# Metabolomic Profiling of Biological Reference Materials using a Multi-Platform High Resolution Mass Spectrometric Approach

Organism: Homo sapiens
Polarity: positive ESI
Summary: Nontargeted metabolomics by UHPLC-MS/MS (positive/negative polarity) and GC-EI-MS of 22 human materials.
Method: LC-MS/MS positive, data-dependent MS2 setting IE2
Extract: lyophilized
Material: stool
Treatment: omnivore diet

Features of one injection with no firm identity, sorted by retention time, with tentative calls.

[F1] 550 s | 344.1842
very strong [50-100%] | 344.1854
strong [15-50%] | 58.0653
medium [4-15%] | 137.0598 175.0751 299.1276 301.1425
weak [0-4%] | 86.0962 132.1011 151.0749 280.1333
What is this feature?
[M]+ of C20H26NO4; probably Tembetarine, COc1ccc(CC2c3cc(O)c(OC)cc3CC[N+]2(C)C)cc1O or a near isomer. Class: Isoquinolines and derivatives.
Assigned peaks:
58.0653 C3H8N+
86.0962 C5H12N+
132.1011 C6H14NO2+
137.0598 C8H9O2+
151.0749 C9H11O2+ (C11H15NO2 lost)
175.0751 C11H11O2+ (C9H15NO2 lost)
280.1333 C18H18NO2+ (C2H8O2 lost)
299.1276 C18H19O4+ (C2H7N lost)
301.1425 C18H21O4+ (C2H5N lost)
344.1854 C20H26NO4+ (precursor)
Possible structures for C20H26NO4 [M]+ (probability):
Tembetarine, COc1ccc(CC2c3cc(O)c(OC)cc3CC[N+]2(C)C)cc1O (9%)
COc1cc(CC2c3cc(O)c(OC)cc3CC[N+]2(C)C)ccc1O (9%)
COc1ccc(CC2c3cc(OC)c(O)cc3CC[N+]2(C)C)cc1O (3%)
none of these (79%)

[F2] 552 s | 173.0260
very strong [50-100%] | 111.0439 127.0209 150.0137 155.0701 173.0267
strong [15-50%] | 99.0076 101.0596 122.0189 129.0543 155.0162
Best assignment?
Ion C7H9O3S+, likely [M+H]+ of C7H8O3S; structure open.
Assigned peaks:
99.0076 C4H3O3+ (C3H6S lost)
101.0596 C5H9O2+ (C2OS lost)
111.0439 C6H7O2+ (CH2OS lost)
127.0209 C6H7OS+ (CH2O2 lost)
129.0543 C6H9O3+ (CS lost)
155.0162 C7H7O2S+ (H2O lost)
173.0267 C7H9O3S+ (precursor)

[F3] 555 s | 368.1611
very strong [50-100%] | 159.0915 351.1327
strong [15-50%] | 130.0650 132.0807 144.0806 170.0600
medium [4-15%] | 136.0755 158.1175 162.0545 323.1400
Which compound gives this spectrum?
[M+H]+ of C20H21N3O4; probably Tryptophyltyrosine, NC(Cc1c[nH]c2ccccc12)C(=O)NC(Cc1ccc(O)cc1)C(=O)O or a near isomer.
Assigned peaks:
130.0650 C9H8N+
132.0807 C9H10N+
136.0755 C8H10NO+
144.0806 C10H10N+
158.1175 C8H16NO2+
159.0915 C10H11N2+
162.0545 C9H8NO2+
170.0600 C11H8NO+ (C9H14N2O3 lost)
351.1327 C20H19N2O4+ (NH3 lost)
Possible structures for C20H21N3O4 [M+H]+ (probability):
Tryptophyltyrosine, NC(Cc1c[nH]c2ccccc12)C(=O)NC(Cc1ccc(O)cc1)C(=O)O (71%)
YW dipeptide, NC(Cc1ccc(O)cc1)C(=O)NC(Cc1c[nH]c2ccccc12)C(=O)O (4%)
none of these (25%)

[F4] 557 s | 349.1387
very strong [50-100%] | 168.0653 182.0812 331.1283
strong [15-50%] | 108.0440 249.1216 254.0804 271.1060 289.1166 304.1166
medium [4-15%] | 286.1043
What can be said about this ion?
Tentative composition C17H21N2O6+.
Assigned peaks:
108.0440 C6H6NO+
168.0653 C8H10NO3+ (C9H11NO3 lost)
182.0812 C9H12NO3+ (C8H9NO3 lost)
254.0804 C15H12NO3+ (C2H9NO3 lost)
304.1166 C16H18NO5+ (CH3NO lost)
331.1283 C17H19N2O5+ (H2O lost)

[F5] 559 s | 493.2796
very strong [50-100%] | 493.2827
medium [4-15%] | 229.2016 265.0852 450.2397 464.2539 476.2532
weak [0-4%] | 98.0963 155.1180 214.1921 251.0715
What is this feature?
Tentatively O=C1C2c3cc(ccc3OC2c2ccc(O)cc2)C2CC(O)=NCCCN1CCCCNCCCN2 or a related isomer (C28H36N4O4, [M+H]+).
Assigned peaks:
98.0963 C6H12N+
155.1180 C8H15N2O+
229.2016 C11H25N4O+
265.0852 C17H13O3+
464.2539 C27H34N3O4+ (CH3N lost)
476.2532 C28H34N3O4+ (NH3 lost)
493.2827 C28H37N4O4+ (precursor)
Possible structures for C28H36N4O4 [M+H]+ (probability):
O=C1C2c3cc(ccc3OC2c2ccc(O)cc2)C2CC(O)=NCCCN1CCCCNCCCN2 (35%)
O=C1CC2NCCCNCCCCN(CCCN1)C(=O)C=Cc1ccc(O)c(c1)Oc1ccc2cc1 (12%)
O=C1CC2NCCCNCCCCN(CCCN1)C(=O)C1c3c(cccc32)OC1c1ccc(O)cc1 (11%)
O=C1CC2NCCCCNCCCN(CCCN1)C(=O)C1c3cc2ccc3OC1c1ccc(O)cc1 (6%)
none of these (36%)

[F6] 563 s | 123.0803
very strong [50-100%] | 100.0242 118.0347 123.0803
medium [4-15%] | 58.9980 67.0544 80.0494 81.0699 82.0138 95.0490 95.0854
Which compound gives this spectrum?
Composition C8H11O+; not identified further. This ion alone may not settle the call.

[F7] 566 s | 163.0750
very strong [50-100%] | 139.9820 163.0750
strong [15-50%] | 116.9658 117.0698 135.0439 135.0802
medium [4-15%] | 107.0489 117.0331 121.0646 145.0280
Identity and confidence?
Composition C10H11O2+; not identified further.

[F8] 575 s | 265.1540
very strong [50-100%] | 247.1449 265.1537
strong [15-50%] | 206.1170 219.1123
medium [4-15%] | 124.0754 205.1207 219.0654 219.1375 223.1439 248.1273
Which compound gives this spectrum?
Composition C14H21N2O3+; not identified further.

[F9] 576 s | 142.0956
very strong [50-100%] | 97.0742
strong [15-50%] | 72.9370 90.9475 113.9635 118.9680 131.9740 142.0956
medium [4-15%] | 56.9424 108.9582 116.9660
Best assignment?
Reads as inorganic or metal-containing ion.

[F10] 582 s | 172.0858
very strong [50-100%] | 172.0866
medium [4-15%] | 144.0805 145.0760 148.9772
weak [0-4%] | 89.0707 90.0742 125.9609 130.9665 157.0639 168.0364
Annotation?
Neutral losses: HCN to 145.0760. Low-mass fragments fit 145.0760 C9H9N2+, 144.0805 C10H10N+. No formula scored well. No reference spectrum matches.

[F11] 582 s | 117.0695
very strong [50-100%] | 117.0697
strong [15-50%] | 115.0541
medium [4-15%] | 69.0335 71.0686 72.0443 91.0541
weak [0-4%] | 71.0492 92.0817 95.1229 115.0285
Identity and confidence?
Composition C9H9+; not identified further. This ion alone may not settle the call.

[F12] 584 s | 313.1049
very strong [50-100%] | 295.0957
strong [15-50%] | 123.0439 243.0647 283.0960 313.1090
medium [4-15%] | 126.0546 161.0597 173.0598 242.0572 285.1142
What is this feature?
Ion C18H17O5+, likely [M+H]+ of C18H16O5; structure open.
Assigned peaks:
123.0439 C7H7O2+ (C11H10O3 lost)
161.0597 C10H9O2+ (C8H8O3 lost)
173.0598 C11H9O2+ (C7H8O3 lost)
243.0647 C14H11O4+ (C4H6O lost)
283.0960 C17H15O4+ (CH2O lost)
295.0957 C18H15O4+ (H2O lost)
313.1090 C18H17O5+ (precursor)

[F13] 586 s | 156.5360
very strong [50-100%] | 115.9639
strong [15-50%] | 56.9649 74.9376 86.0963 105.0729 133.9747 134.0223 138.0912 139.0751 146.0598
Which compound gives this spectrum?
No formula scored well. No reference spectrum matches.

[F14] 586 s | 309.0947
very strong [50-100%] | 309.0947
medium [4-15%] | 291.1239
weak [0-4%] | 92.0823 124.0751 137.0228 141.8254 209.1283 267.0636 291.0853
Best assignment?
Tentative composition C14H14N4NaO3+. This ion alone may not settle the call.

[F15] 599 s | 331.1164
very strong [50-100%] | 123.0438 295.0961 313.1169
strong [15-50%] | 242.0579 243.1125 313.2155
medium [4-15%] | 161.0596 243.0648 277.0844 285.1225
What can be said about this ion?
Neutral losses: 2 H2O to 295.0961, 3 H2O to 277.0844. Low-mass fragments fit 123.0438 C7H7O2+. No formula scored well. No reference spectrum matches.
